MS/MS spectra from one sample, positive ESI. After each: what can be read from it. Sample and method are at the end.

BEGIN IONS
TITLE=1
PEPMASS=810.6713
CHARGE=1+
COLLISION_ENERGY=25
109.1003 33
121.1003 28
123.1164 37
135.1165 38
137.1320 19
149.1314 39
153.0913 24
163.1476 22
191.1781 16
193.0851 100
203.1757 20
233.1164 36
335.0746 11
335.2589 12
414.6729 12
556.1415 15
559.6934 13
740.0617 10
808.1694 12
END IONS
Low-mass fragments fit 163.1476 C12H19+, 149.1314 C11H17+, 137.1320 C10H17+, 135.1165 C10H15+, 123.1164 C9H15+, 121.1003 C9H13+, 109.1003 C8H13+. No formula scored well. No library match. Eluted at 1537 s.

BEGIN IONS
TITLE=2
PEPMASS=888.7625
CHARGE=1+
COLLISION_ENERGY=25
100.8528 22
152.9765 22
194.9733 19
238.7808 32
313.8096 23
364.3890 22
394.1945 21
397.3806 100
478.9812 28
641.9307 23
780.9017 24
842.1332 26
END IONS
Tentative composition C55H102NO7+. A better scan would help confirm this. Some main peaks are unassigned, so the spectrum may be mixed. Eluted at 1473 s.

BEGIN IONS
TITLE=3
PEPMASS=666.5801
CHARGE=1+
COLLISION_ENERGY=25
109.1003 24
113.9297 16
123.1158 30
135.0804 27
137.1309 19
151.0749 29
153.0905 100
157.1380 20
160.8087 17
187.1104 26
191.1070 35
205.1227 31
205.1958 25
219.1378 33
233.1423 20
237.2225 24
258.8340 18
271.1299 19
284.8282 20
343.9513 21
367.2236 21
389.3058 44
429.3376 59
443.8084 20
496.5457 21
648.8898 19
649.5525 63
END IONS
Composition C44H76NO3+; not identified further. A better scan would help confirm this. Eluted at 1533 s.

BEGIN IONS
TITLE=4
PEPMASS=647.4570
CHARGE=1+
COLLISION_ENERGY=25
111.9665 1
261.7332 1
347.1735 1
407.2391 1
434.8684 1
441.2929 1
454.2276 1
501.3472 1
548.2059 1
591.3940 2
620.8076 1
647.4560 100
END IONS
[M+H]+ of C42H63O3P; best candidate, uncertain: Irgafos 168, CC(C)(C)c1ccc(OP(Oc2ccc(C(C)(C)C)cc2C(C)(C)C)Oc2ccc(C(C)(C)C)cc2C(C)(C)C)c(C(C)(C)C)c1. Eluted at 1446 s.

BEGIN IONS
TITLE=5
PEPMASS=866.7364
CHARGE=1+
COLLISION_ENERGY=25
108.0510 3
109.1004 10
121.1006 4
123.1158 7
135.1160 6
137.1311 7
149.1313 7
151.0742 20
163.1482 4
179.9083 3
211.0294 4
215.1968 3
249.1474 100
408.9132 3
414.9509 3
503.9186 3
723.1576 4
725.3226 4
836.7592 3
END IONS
Low-mass fragments fit 149.1313 C11H17+, 135.1160 C10H15+, 123.1158 C9H15+, 109.1004 C8H13+. No formula scored well. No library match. Eluted at 1535 s.

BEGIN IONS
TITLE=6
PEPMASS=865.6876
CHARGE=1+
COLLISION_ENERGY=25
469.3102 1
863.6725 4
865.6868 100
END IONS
Composition C53H94NaO7+; not identified further. This ion alone may not settle the call. Eluted at 1466 s.

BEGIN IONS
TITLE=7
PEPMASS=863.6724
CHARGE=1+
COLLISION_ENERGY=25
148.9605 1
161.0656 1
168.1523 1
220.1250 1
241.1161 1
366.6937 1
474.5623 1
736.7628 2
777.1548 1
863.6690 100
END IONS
Tentative composition C53H92NaO7+. This ion alone may not settle the call. Eluted at 1452 s.

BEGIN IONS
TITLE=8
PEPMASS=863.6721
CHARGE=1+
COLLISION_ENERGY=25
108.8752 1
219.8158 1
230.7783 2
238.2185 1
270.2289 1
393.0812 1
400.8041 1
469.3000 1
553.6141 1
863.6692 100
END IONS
Tentative composition C53H92NaO7+. This ion alone may not settle the call. Eluted at 1458 s.

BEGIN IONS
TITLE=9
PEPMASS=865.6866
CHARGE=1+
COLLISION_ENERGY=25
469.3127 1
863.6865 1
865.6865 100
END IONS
Tentatively CCCCCCCCCCCCCCCCCC(=O)OCC1OC(OC2CCC3(C)C(=CCC4C3CCC3(C)C(C(C)CCC(CC)C(C)C)CCC43)C2)C(O)C(O)C1O or a related isomer (C53H94O7, [M+Na]+). Estimated probability 0.58. Eluted at 1476 s.
Annotated peaks: 865.6865 C53H94NaO7+ (precursor); 469.3127 C26H45O7+
Possible structures for C53H94O7 [M+Na]+ (probability): CCCCCCCCCCCCCCCCCC(=O)OCC1OC(OC2CCC3(C)C(=CCC4C3CCC3(C)C(C(C)CCC(CC)C(C)C)CCC43)C2)C(O)C(O)C1O 0.19; none of these 0.81

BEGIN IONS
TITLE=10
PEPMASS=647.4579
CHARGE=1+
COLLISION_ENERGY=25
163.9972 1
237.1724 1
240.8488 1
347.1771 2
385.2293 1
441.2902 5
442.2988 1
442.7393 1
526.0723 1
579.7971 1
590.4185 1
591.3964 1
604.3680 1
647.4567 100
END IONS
Tentative composition C42H64O3P+. A better scan would help confirm this. Eluted at 1450 s.

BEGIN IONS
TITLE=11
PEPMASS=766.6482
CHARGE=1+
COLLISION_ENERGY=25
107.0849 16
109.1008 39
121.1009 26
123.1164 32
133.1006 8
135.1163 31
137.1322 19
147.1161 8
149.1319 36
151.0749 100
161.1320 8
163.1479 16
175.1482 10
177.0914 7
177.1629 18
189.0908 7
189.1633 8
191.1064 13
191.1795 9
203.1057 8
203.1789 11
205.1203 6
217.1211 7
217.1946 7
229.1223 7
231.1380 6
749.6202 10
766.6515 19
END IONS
Likely formula C53H80O2 ([M+NH4]+, ion C53H84NO2+). Estimated probability 0.84. Eluted at 1564 s.
Annotated peaks: 766.6515 C53H84NO2+ (precursor); 749.6202 C53H81O2+ loss of NH3; 217.1946 C16H25+; 217.1211 C14H17O2+; 203.1789 C15H23+; 203.1057 C13H15O2+; 191.1064 C12H15O2+; 189.1633 C14H21+; 189.0908 C12H13O2+; 177.1629 C13H21+; 175.1482 C13H19+; 163.1479 C12H19+; 161.1320 C12H17+; 151.0749 C9H11O2+; 149.1319 C11H17+; 147.1161 C11H15+; 137.1322 C10H17+; 135.1163 C10H15+; 133.1006 C10H13+; 123.1164 C9H15+; 121.1009 C9H13+; 109.1008 C8H13+; 107.0849 C8H11+
Possible structures for C53H80O2 [M+NH4]+ (probability): Plastoquinone, CC(C)=CCCC(C)=CCCC(C)=CCCC(C)=CCCC(C)=CCCC(C)=CCCC(C)=CCCC(C)=CCCC(C)=CCC1=CC(=O)C(C)=C(C)C1=O 0.46; CC(C)=CCCC(C)=CCCC(C)=CCCC(C)=CCCC(C)=CCCC=C(C)CCC(C)=CCCC(C)=CCCC(C)=CCC1=CC(=O)C(C)=C(C)C1=O 0.04; none of these 0.50

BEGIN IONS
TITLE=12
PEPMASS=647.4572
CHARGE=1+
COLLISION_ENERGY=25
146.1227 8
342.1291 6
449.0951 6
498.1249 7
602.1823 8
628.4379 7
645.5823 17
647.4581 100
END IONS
Tentative composition C42H64O3P+. A better scan would help confirm this. Eluted at 1496 s.

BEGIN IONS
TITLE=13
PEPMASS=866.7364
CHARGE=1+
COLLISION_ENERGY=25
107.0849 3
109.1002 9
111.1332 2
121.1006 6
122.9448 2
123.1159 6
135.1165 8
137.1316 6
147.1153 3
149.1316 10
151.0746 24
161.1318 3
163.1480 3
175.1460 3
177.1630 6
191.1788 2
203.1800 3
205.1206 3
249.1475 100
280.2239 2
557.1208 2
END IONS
Low-mass fragments fit 151.0746 C9H11O2+, 149.1316 C11H17+, 137.1316 C10H17+, 135.1165 C10H15+, 123.1159 C9H15+, 121.1006 C9H13+, 109.1002 C8H13+. No formula scored well. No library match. Eluted at 1531 s.

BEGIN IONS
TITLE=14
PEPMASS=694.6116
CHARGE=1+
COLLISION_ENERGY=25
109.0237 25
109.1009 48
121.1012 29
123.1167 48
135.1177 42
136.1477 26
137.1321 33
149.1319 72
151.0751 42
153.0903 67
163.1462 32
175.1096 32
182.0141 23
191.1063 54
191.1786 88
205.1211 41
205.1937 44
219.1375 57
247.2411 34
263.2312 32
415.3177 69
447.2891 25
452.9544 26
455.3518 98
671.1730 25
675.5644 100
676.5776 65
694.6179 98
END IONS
Low-mass fragments fit 153.0903 C9H13O2+, 149.1319 C11H17+, 137.1321 C10H17+, 123.1167 C9H15+, 109.1009 C8H13+. No formula scored well. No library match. Eluted at 1523 s.

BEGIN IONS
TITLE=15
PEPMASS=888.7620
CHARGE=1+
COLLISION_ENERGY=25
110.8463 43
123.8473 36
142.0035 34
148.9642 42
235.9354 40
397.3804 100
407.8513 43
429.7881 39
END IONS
Tentative composition C55H102NO7+. A better scan would help confirm this. Some main peaks are unassigned, so the spectrum may be mixed. Eluted at 1477 s.

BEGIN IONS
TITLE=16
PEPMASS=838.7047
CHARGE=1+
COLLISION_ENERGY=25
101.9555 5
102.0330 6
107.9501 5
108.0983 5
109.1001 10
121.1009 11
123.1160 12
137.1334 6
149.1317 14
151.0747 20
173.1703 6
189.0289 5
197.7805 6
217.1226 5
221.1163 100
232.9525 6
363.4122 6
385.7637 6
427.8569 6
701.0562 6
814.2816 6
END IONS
Low-mass fragments fit 151.0747 C9H11O2+, 149.1317 C11H17+, 123.1160 C9H15+, 121.1009 C9H13+, 109.1001 C8H13+, 102.0330 C7H4N+. No formula scored well. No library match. Eluted at 1487 s.

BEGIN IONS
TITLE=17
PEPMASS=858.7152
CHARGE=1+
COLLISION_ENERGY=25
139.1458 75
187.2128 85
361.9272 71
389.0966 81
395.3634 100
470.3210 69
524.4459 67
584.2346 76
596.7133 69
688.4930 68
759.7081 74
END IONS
Tentative composition C53H96NO7+. A better scan would help confirm this. Some main peaks are unassigned, so the spectrum may be mixed. Eluted at 1460 s.

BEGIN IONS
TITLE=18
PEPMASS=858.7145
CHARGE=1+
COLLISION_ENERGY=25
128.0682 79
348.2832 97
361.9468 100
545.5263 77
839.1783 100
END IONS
Tentative composition C53H96NO7+. A better scan would help confirm this. Eluted at 1464 s.

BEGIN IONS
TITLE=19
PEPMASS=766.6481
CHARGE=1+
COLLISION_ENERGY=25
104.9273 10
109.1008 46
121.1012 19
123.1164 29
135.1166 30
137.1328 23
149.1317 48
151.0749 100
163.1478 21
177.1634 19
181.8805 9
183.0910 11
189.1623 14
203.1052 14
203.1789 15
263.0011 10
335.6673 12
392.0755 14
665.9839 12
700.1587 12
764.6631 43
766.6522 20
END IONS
Tentative composition C53H84NO2+. This ion alone may not settle the call. Estimated probability 0.69. Eluted at 1556 s.
Annotated peaks: 766.6522 C53H84NO2+ (precursor); 203.1789 C15H23+; 203.1052 C13H15O2+; 189.1623 C14H21+; 177.1634 C13H21+; 163.1478 C12H19+; 151.0749 C9H11O2+; 149.1317 C11H17+; 137.1328 C10H17+; 135.1166 C10H15+; 123.1164 C9H15+; 121.1012 C9H13+; 109.1008 C8H13+

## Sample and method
Organism: Hevea spruceana
Mass spectrometer: Thermo LTQ XL
Sample: method: positive mode, reversed phase C18; material: latex; sample source: Latex; chromatography: Reversed phase; CERI L-column3 C18 Metal-Free column (100 x 2mm, 2µm); species: H. spruceana
Project: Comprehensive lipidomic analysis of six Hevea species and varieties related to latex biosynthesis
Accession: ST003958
